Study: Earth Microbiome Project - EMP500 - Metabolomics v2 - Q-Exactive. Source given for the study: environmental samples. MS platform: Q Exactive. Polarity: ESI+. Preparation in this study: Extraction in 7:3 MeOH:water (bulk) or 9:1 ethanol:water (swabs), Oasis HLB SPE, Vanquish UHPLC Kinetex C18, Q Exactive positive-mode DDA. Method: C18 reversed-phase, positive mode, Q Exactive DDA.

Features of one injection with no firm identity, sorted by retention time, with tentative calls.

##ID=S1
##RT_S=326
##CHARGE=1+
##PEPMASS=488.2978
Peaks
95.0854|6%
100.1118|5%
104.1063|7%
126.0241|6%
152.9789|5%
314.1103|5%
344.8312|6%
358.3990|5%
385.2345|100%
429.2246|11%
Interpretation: Best ion formula, uncertain: C26H43NNaO6+.

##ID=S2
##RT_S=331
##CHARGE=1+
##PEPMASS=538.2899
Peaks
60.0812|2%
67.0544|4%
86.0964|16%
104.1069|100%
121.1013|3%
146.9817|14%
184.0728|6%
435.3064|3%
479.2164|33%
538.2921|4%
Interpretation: Tentatively the lipid LPC 18:4 (C26H46NO7P, [M+Na]+).

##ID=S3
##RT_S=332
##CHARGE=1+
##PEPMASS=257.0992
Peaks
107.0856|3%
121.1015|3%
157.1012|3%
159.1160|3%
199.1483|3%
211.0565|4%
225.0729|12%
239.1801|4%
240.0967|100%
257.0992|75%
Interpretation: C16H17OS+; most likely C16H16OS as [M+H]+. No structure assigned.
Structure candidates for C16H16OS [M+H]+, most likely first: 0.04 3-ethyl-8-methyl-6H-benzo[c]thiochromene 5-oxide, CCc1ccc2c(c1)S(=O)Cc1cc(C)ccc1-2; 0.03 2,9,9-trimethylthioxanthene 10-oxide, Cc1ccc2c(c1)C(C)(C)c1ccccc1S2=O; 0.03 CCc1ccc2c(c1)S(=O)c1cc(CC)ccc1-2 (in silico); 0.90 something else

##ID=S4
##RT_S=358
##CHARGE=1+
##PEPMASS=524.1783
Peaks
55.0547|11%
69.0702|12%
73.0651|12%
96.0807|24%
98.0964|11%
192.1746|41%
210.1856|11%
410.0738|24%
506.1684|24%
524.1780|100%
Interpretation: Tentative formulas, best first: C21H34NO12S+, score 0.14. Losses from the precursor: H2O to 506.1684. Low-mass fragments fit 96.0807 C6H10N+, 73.0651 C4H9O+, 69.0702 C5H9+.

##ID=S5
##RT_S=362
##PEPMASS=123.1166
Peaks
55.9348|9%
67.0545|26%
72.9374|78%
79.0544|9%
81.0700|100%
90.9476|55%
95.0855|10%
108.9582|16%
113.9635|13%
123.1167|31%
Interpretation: The ion is C9H15+. This scan alone may not settle the call.

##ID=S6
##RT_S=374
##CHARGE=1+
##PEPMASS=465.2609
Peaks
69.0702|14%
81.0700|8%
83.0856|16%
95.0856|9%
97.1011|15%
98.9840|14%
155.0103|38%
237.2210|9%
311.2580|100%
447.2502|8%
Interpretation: Tentatively the lipid LPG 16:1 (C22H43O9P, [M+H-H2O]+).

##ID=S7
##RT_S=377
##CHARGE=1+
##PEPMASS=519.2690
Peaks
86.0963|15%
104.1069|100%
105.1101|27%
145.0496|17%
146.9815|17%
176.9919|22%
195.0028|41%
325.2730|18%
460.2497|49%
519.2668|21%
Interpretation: Low-mass fragments fit 145.0496 C6H9O4+, 104.1069 C5H14NO+, 86.0963 C5H12N+. Possible markers: 104.1069 (choline), 86.0963 (leucine or isoleucine immonium).

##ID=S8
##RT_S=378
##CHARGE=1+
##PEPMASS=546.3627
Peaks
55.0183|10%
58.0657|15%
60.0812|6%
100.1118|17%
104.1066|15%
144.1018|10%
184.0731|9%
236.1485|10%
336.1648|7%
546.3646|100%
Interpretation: Low-mass fragments fit 144.1018 C7H14NO2+, 104.1066 C5H14NO+, 100.1118 C6H14N+. Possible markers: 104.1066 (choline).

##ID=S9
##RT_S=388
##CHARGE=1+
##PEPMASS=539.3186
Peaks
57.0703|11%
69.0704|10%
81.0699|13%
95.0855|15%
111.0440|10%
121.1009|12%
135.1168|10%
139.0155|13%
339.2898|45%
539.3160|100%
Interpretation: Low-mass fragments fit 121.1009 C9H13+, 95.0855 C7H11+, 81.0699 C6H9+.

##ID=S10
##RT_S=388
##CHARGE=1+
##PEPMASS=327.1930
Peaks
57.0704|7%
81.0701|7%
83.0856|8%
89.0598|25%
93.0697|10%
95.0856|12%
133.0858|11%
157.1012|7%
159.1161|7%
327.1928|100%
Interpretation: Best ion formula, uncertain: C19H28NaO3+.
Structure candidates for C19H28O3 [M+Na]+, most likely first: 0.22 11beta,17beta-dihydroxyandrost-4-ene-3-one, CC12CCC(=O)C=C1CCC1C2C(O)CC2(C)C(O)CCC12; 0.09 6beta-hydroxytestosterone, CC12CCC(=O)C=C1C(O)CC1C2CCC2(C)C(O)CCC12; 0.04 2-hydroxytestosterone, CC12CC(O)C(=O)C=C1CCC1C2CCC2(C)C(O)CCC12; 0.65 something else

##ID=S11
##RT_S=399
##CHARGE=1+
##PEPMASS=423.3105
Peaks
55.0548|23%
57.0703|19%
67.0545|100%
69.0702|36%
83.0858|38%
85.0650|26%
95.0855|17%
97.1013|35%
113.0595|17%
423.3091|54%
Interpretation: Best ion formula, uncertain: C25H43O5+. This scan alone may not settle the call.

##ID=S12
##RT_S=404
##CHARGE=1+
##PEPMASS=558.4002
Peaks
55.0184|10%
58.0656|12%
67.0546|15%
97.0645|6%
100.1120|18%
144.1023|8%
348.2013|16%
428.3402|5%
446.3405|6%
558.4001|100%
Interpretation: Best ion formula, uncertain: C30H56NO8+. This ion alone may not settle the call.

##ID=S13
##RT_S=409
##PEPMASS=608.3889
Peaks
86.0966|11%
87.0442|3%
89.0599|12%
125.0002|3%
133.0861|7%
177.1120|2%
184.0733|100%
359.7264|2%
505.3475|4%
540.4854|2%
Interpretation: Low-mass fragments fit 133.0861 C6H13O3+, 89.0599 C4H9O2+, 86.0966 C5H12N+.

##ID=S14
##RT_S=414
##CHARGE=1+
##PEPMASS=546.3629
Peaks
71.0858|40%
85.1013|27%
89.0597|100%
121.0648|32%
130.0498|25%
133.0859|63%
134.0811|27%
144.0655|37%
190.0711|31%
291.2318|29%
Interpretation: Best ion formula, uncertain: C28H52NO9+. This scan alone may not settle the call.

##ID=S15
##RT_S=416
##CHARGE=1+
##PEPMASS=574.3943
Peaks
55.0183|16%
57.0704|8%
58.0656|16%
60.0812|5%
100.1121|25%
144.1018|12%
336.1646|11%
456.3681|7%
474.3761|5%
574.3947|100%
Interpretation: Tentative formulas, best first: C30H56NO9+, score 0.78. Low-mass fragments fit 100.1121 C6H14N+, 58.0656 C3H8N+, 55.0183 C3H3O+.
